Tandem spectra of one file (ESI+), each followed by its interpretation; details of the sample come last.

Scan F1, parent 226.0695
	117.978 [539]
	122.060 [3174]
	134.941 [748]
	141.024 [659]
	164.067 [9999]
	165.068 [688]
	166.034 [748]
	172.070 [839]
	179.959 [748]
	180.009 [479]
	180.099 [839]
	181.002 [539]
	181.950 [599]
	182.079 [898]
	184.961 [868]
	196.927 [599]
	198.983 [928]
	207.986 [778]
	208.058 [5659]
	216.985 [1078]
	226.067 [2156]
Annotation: Neutral losses: H2O to 208.058. Fragments with one fitting formula: 122.060 C7H8NO+. Ranked ion formulas (unconfirmed): C8H13NNaO5+ (score 0.20, explains 42%). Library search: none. Elutes at 0.7 min.

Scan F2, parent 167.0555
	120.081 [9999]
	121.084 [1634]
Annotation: Best ion formula, uncertain: C6H7N4O2+. Much of the strong signal is not assigned to this ion. Elutes at 1.1 min.

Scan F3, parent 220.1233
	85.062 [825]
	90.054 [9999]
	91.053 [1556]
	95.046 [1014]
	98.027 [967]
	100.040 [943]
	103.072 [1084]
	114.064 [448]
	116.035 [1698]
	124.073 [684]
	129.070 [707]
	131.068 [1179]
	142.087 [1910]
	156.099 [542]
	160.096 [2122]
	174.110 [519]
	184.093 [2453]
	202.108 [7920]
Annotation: No formula scored well. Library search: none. Elutes at 1.6 min.

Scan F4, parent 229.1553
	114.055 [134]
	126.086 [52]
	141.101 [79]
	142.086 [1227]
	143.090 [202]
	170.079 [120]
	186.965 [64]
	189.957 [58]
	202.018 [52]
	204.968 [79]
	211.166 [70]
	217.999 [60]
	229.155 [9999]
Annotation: Best ion formula, uncertain: C11H21N2O3+. This spectrum alone may not be enough to confirm it. (p = 0.65). Elutes at 0.9 min.
Possible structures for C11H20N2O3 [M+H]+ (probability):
Tmap, CC(C(=O)N1CCCC1C(=O)[O-])[N+](C)(C)C, p=0.38
other, p=0.62
Annotated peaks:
114.055 C5H8NO2+
142.086 C7H12NO2+ (C4H9NO lost)
229.155 C11H21N2O3+ precursor

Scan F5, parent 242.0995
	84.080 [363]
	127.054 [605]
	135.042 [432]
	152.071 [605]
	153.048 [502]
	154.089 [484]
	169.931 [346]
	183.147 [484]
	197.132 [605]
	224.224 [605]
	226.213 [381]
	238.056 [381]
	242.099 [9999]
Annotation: Composition C9H17NNaO5+; not identified further. This ion alone may not settle the call. Elutes at 1.5 min.

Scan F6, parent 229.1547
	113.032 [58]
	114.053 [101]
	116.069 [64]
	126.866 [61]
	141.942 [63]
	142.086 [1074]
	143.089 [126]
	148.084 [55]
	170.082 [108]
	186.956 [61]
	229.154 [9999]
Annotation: Tentatively Tmap, CC(C(=O)N1CCCC1C(=O)[O-])[N+](C)(C)C (C11H20N2O3, [M+H]+). A better scan would help confirm this. (p = 0.67). Elutes at 0.5 min.
Possible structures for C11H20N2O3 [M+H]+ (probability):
Tmap, CC(C(=O)N1CCCC1C(=O)[O-])[N+](C)(C)C, p=0.67
other, p=0.33
Annotated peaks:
142.086 C7H12NO2+ (C4H9NO lost)
229.154 C11H21N2O3+ precursor

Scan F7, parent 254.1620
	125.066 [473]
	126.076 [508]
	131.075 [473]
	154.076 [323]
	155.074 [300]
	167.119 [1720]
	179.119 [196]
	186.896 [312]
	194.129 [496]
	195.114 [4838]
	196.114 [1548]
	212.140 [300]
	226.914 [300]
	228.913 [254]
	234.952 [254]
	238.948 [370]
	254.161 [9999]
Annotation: Composition C11H20N5O2+; not identified further. A better scan would help confirm this. Elutes at 1.3 min.

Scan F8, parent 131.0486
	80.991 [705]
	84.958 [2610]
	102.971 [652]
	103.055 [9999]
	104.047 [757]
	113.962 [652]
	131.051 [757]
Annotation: Composition C9H7O+; not identified further. A better scan would help confirm this. (p = 0.94). Elutes at 1.0 min.
Possible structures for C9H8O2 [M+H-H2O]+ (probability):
Cinnamic acid, O=C(O)C=Cc1ccccc1, p=0.30
other, p=0.70
Annotated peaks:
103.055 C8H7+ (CO lost)

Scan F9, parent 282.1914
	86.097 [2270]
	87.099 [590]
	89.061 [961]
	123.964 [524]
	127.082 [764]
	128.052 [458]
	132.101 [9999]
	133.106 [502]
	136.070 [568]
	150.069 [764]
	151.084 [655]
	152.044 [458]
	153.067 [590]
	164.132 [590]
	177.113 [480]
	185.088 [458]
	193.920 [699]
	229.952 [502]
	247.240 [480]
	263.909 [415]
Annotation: Likely formula C12H27NO6 ([M+H]+, ion C12H28NO6+). A better scan would help confirm this. (p = 0.78). Elutes at 0.6 min.
Possible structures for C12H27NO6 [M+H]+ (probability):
OCCOCCOCCOCCN(CCO)CCO, p=0.13
OCCOCCNCCOCCOCCOCCO, p=0.05
other, p=0.82
Annotated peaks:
86.097 C5H12N+
132.101 C6H14NO2+

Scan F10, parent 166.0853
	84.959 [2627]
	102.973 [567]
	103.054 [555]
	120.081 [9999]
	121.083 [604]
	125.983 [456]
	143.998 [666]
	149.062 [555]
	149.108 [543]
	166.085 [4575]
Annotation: Neutral losses: CH2O2 to 120.081. Fragments with one fitting formula: 120.081 C8H10N+, 103.054 C8H7+. No formula scored well. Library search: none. Elutes at 0.9 min.

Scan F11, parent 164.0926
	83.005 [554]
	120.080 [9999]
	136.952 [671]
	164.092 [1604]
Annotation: Best ion formula, uncertain: C7H10N5+. Much of the strong signal is not assigned to this ion. Elutes at 1.2 min.

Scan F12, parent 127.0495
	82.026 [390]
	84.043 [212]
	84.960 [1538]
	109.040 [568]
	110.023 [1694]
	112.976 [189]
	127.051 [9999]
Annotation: Best ion formula, uncertain: C5H7N2O2+. A better scan would help confirm this. Elutes at 0.6 min.

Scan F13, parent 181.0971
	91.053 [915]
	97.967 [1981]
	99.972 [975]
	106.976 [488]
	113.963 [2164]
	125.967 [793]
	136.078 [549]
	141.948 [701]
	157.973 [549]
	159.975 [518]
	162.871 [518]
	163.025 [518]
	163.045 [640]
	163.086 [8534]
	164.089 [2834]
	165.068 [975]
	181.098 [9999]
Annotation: Best ion formula, uncertain: C9H13N2O2+. Elutes at 0.9 min.

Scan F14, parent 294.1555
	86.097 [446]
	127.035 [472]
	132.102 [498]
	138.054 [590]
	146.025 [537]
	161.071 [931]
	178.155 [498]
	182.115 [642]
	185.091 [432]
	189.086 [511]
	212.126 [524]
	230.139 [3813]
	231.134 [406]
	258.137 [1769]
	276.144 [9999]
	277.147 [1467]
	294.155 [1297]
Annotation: Likely formula C12H23NO7 ([M+H]+, ion C12H24NO7+). (p = 0.80). Elutes at 0.7 min.
Annotated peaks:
132.102 C6H14NO2+
138.054 C7H8NO2+
276.144 C12H22NO6+ (H2O lost)
294.155 C12H24NO7+ precursor

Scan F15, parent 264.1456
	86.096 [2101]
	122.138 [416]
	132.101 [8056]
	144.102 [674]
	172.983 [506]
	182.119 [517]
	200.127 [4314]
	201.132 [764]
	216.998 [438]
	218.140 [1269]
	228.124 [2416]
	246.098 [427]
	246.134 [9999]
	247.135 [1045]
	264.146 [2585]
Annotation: Neutral losses: H2O to 246.134, 2 H2O to 228.124, CH2O2 to 218.140. Fragments with one fitting formula: 144.102 C7H14NO2+, 86.096 C5H12N+. No formula scored well. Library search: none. Elutes at 0.6 min.

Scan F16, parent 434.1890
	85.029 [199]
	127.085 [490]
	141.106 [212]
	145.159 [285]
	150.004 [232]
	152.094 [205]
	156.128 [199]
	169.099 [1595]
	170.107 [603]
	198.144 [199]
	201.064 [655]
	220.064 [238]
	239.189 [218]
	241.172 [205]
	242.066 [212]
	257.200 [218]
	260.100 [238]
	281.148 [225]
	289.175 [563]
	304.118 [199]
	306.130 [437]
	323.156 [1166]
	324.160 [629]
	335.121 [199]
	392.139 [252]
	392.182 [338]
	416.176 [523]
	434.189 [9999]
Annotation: Neutral losses: H2O to 416.176. No formula scored well. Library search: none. Elutes at 1.4 min.

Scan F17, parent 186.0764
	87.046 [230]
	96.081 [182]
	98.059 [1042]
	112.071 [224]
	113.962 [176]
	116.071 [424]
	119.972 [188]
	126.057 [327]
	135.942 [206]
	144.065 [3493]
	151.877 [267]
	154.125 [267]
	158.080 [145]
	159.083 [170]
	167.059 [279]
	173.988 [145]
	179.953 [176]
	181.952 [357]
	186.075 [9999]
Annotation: Likely formula C8H11NO4 ([M+H]+, ion C8H12NO4+). (p = 0.79). Elutes at 0.7 min.
Annotated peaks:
96.081 C6H10N+ (C2H2O4 lost)
98.059 C5H8NO+ (C3H4O3 lost)
116.071 C5H10NO2+ (C3H2O2 lost)
144.065 C6H10NO3+ (C2H2O lost)
158.080 C7H12NO3+ (CO lost)
186.075 C8H12NO4+ precursor

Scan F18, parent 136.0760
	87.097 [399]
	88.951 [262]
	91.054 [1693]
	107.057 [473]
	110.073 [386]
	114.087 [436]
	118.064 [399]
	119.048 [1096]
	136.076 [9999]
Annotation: Composition C8H10NO+; not identified further. A better scan would help confirm this. Elutes at 0.6 min.

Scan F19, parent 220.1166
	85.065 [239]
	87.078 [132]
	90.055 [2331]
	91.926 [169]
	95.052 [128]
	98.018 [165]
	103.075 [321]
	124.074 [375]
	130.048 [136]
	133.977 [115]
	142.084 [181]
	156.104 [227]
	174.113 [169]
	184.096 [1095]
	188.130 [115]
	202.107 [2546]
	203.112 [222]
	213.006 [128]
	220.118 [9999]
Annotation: Fragments with one fitting formula: 174.113 C8H16NO3+, 90.055 C3H8NO2+. No formula scored well. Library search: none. Elutes at 1.6 min.

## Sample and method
Organism: Homo sapiens
MS platform: maXis impact HD
Sample: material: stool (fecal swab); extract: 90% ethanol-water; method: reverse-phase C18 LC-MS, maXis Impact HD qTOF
Study: American Gut Phase 1 - Metabolomics
